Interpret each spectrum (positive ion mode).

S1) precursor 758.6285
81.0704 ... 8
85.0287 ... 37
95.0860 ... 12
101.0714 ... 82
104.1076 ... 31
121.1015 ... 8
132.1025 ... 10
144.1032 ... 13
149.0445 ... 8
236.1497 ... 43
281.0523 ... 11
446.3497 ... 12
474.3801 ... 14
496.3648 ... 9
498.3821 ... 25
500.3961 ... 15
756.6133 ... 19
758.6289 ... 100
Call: Low-mass fragments fit 149.0445 C5H9O5+, 132.1025 C6H14NO2+, 121.1015 C9H13+, 104.1076 C5H14NO+, 101.0714 C4H9N2O+, 95.0860 C7H11+, 85.0287 C4H5O2+, 81.0704 C6H9+. Possible markers: 104.1076 (choline). No confident formula. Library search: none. RT 1360 s.

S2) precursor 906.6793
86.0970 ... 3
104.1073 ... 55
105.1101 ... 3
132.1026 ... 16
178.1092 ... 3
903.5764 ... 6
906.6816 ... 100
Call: Low-mass fragments fit 132.1026 C6H14NO2+, 104.1073 C5H14NO+. Possible markers: 104.1073 (choline). No confident formula. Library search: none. RT 1393 s.

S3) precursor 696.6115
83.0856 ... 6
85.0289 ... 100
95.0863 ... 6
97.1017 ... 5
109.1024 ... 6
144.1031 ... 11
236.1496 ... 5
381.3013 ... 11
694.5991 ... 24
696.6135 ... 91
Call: Tentative formulas, best first: C42H82NO6+, score 0.61. If C42H82NO6+: fragments: 381.3013 C23H41O4+, 236.1496 C10H22NO5+, 97.1017 C7H13+, 95.0863 C7H11+, 85.0289 C4H5O2+, 83.0856 C6H11+. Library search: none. RT 1365 s.

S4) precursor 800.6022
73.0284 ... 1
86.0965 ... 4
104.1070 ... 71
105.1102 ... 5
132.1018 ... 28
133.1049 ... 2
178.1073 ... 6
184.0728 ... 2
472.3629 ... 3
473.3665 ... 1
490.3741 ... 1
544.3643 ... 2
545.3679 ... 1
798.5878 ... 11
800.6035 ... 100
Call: Tentative composition C48H82NO8+. RT 1234 s.
Fragment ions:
86.0965: C5H12N+
104.1070: C5H14NO+
132.1018: C6H14NO2+
178.1073: C7H16NO4+
800.6035: C48H82NO8+ (precursor)

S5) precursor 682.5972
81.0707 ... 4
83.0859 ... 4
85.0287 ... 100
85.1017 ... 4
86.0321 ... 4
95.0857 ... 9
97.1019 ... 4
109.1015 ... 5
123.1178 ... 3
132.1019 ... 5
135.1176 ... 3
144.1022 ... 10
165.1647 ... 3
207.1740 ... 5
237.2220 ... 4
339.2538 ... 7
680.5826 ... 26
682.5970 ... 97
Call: Tentative formulas, best first: C41H80NO6+, score 0.88. If C41H80NO6+: fragments: 339.2538 C20H35O4+, 207.1740 C14H23O+, 109.1015 C8H13+, 97.1019 C7H13+, 95.0857 C7H11+, 85.1017 C6H13+, 85.0287 C4H5O2+. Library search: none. RT 1343 s.

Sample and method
Species: Orbicella faveolata
Mass spectrometer: impact II
Preparation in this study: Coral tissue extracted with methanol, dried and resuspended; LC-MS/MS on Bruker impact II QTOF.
Material: coral tissue extract
Setting: ECA
Health: healthy (SCTLD absent)
Time: Winter
Treatment: amoxicillin and epoxy
Study: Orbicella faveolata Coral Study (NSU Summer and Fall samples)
